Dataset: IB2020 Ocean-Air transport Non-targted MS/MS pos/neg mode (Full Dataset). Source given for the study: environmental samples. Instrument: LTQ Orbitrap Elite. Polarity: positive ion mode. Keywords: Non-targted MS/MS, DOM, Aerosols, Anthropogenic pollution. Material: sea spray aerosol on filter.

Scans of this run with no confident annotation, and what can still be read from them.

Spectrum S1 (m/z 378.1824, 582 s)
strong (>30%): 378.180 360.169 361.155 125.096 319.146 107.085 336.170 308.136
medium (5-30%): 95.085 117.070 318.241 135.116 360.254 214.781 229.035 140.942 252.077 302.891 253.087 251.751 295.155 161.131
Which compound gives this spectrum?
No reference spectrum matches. No confident formula. Neutral losses: NH3 to 361.155. Low-mass fragments fit 125.096 C8H13O+, 117.070 C9H9+, 107.085 C8H11+, 95.085 C7H11+.

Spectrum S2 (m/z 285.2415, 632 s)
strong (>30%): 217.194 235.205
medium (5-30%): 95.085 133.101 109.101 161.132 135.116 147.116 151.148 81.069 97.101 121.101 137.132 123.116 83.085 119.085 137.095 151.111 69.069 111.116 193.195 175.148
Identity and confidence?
Ion formula C17H33O3+; adduct and structure open. Confidence 1.00.
Annotated peaks: 235.205: C16H27O+ loss of CH6O2; 217.194: C16H25+ loss of CH8O3; 193.195: C14H25+ loss of C3H8O3; 151.148: C11H19+; 151.111: C10H15O+; 147.116: C11H15+; 137.132: C10H17+; 137.095: C9H13O+; 135.116: C10H15+; 133.101: C10H13+; 123.116: C9H15+; 121.101: C9H13+; 119.085: C9H11+; 111.116: C8H15+; 109.101: C8H13+; 97.101: C7H13+; 95.085: C7H11+; 83.085: C6H11+; 81.069: C6H9+; 69.069: C5H9+

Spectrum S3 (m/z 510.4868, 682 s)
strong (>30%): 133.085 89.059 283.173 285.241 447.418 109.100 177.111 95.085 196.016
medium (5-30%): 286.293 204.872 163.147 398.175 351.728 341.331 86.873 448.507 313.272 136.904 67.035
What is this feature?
Best ion formula, uncertain: C32H64NO3+. Confidence 0.79.
Annotated peaks: 447.418: C30H55O2+ loss of C2H9NO; 313.272: C19H37O3+; 285.241: C17H33O3+; 163.147: C12H19+; 109.100: C8H13+; 95.085: C7H11+

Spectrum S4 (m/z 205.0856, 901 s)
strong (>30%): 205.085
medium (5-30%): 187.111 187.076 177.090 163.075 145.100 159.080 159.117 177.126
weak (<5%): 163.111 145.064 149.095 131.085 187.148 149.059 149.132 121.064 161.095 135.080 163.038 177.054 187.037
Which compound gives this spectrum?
Ion formula C12H13O3+; adduct and structure open. Confidence 0.98.
Annotated peaks: 205.085: precursor; 187.076: C12H11O2+ loss of H2O; 177.090: C11H13O2+ loss of CO; 177.054: C10H9O3+ loss of C2H4; 163.075: C10H11O2+ loss of C2H2O; 163.038: C9H7O3+ loss of C3H6; 161.095: C11H13O+ loss of CO2; 159.080: C11H11O+ loss of CH2O2; 149.095: C10H13O+ loss of C2O2; 149.059: C9H9O2+ loss of C3H4O; 145.064: C10H9O+ loss of C2H4O2; 135.080: C9H11O+ loss of C3H2O2; 131.085: C10H11+ loss of C2H2O3; 121.064: C8H9O+ loss of C4H4O2
